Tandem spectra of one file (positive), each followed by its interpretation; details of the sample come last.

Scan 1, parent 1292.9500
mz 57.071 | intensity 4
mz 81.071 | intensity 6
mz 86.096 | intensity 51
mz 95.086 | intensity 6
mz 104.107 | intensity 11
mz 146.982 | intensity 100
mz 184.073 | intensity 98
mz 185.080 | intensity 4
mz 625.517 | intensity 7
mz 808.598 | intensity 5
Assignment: Fragments with one fitting formula: 104.107 C5H14NO+, 95.086 C7H11+, 86.096 C5H12N+, 81.071 C6H9+. Observed at 5.5 min.

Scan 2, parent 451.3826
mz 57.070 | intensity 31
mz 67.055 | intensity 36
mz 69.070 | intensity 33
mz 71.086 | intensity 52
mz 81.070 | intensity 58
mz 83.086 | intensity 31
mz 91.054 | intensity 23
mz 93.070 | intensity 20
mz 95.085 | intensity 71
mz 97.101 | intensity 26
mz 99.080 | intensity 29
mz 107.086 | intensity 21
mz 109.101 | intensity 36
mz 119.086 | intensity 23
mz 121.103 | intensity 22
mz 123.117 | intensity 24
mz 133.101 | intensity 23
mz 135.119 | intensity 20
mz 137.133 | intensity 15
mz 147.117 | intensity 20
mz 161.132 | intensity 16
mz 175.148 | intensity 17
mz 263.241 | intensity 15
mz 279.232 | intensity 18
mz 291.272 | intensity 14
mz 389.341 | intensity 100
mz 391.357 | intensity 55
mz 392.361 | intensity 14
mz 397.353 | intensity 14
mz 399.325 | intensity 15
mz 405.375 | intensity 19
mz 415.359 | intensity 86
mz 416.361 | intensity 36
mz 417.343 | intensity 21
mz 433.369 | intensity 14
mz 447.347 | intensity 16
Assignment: Losses from the precursor: 3 H2O to 397.353. Fragments with one fitting formula: 161.132 C12H17+, 147.117 C11H15+, 137.133 C10H17+, 133.101 C10H13+, 123.117 C9H15+, 119.086 C9H11+, 109.101 C8H13+, 107.086 C8H11+, 97.101 C7H13+, 95.085 C7H11+, 93.070 C7H9+, 91.054 C7H7+, 83.086 C6H11+, 81.070 C6H9+, 71.086 C5H11+, 69.070 C5H9+, 67.055 C5H7+, 57.070 C4H9+. Often a marker: 91.054 (benzyl or tropylium); isomers are possible. Observed at 5.5 min.

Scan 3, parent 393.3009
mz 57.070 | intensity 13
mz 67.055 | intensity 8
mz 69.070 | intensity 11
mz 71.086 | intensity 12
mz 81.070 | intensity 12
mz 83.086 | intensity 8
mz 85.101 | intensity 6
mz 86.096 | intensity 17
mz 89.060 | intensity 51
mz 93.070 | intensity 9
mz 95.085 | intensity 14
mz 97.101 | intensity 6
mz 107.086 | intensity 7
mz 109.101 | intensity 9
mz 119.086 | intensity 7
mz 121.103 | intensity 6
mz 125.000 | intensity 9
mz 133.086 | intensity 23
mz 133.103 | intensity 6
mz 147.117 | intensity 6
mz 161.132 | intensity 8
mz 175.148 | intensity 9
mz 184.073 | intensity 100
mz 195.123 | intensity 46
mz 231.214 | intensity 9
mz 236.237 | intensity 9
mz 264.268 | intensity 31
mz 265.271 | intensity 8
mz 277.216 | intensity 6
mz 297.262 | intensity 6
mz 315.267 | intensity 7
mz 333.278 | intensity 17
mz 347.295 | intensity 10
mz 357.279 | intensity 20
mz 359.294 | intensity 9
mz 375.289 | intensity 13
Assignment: Losses from the precursor: H2O to 375.289, 2 H2O to 357.279, C2H4O2 to 333.278. Fragments with one fitting formula: 161.132 C12H17+, 147.117 C11H15+, 119.086 C9H11+, 109.101 C8H13+, 107.086 C8H11+, 97.101 C7H13+, 95.085 C7H11+, 93.070 C7H9+, 89.060 C4H9O2+, 86.096 C5H12N+, 85.101 C6H13+, 83.086 C6H11+, 81.070 C6H9+, 71.086 C5H11+, 69.070 C5H9+, 67.055 C5H7+, 57.070 C4H9+. Often a marker: 89.060 (polyethylene glycol unit); isomers are possible. Observed at 5.5 min.

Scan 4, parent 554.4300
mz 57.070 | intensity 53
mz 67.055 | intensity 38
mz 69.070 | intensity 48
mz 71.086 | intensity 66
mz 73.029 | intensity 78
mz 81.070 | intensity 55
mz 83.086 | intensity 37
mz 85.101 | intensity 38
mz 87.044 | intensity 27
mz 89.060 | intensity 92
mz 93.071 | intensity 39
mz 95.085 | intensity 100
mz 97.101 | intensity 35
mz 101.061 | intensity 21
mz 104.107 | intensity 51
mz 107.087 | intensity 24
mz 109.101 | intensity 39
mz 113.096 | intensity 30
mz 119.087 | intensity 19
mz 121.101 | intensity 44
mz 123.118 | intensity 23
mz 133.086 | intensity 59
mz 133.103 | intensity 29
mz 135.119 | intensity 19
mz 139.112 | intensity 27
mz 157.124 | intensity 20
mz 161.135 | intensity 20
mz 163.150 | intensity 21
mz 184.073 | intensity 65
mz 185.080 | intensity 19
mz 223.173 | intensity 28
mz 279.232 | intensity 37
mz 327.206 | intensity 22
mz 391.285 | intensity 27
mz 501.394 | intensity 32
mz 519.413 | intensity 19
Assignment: Fragments with one fitting formula: 121.101 C9H13+, 109.101 C8H13+, 104.107 C5H14NO+, 101.061 C5H9O2+, 97.101 C7H13+, 95.085 C7H11+, 93.071 C7H9+, 89.060 C4H9O2+, 87.044 C4H7O2+, 85.101 C6H13+, 83.086 C6H11+, 81.070 C6H9+, 73.029 C3H5O2+, 71.086 C5H11+, 69.070 C5H9+, 67.055 C5H7+, 57.070 C4H9+. Often a marker: 104.107 (choline), 89.060 (polyethylene glycol unit); isomers are possible. Observed at 5.6 min.

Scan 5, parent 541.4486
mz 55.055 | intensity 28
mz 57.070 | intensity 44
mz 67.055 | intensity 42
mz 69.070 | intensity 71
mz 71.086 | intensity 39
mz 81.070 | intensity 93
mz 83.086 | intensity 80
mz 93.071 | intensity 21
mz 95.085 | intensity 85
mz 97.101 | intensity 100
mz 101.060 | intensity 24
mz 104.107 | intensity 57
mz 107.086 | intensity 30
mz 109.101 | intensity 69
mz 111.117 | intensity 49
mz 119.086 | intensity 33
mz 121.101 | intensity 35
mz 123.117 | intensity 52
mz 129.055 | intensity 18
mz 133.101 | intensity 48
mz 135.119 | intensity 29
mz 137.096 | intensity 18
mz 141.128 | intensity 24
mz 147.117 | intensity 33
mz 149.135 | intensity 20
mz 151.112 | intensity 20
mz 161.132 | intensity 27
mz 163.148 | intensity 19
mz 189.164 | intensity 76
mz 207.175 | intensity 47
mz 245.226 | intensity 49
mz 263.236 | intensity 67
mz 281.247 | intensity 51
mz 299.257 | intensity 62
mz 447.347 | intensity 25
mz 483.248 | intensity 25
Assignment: Fragments with one fitting formula: 163.148 C12H19+, 161.132 C12H17+, 147.117 C11H15+, 137.096 C9H13O+, 133.101 C10H13+, 123.117 C9H15+, 121.101 C9H13+, 119.086 C9H11+, 111.117 C8H15+, 109.101 C8H13+, 107.086 C8H11+, 104.107 C5H14NO+, 97.101 C7H13+, 95.085 C7H11+, 93.071 C7H9+, 83.086 C6H11+, 81.070 C6H9+, 71.086 C5H11+, 69.070 C5H9+, 67.055 C5H7+, 57.070 C4H9+, 55.055 C4H7+. Often a marker: 104.107 (choline); isomers are possible. Observed at 5.7 min.

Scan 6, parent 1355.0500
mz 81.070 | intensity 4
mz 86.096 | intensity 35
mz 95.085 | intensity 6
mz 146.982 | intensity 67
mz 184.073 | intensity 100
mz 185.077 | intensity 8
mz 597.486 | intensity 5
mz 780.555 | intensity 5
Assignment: Fragments with one fitting formula: 95.085 C7H11+, 86.096 C5H12N+. Observed at 5.8 min.

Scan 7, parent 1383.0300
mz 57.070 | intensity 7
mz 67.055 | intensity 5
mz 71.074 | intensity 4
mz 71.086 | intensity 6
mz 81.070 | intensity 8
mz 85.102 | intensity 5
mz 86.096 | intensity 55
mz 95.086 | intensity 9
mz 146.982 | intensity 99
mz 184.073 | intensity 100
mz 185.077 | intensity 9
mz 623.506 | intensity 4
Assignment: Fragments with one fitting formula: 95.086 C7H11+, 86.096 C5H12N+, 81.070 C6H9+, 71.086 C5H11+, 57.070 C4H9+. Observed at 5.9 min.

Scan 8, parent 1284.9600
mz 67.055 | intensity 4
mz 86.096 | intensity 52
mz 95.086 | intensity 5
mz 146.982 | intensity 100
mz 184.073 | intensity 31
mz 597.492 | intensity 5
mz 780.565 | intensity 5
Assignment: Fragments with one fitting formula: 95.086 C7H11+, 86.096 C5H12N+. Observed at 5.9 min.

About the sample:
Source: Homo sapiens
Mass spectrometer: Q Exactive
Study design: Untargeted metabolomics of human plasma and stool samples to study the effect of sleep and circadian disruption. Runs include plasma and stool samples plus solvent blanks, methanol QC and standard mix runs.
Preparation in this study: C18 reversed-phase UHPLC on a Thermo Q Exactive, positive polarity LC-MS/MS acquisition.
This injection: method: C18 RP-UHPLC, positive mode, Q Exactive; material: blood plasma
Data set: ONR HumanStudy
Repository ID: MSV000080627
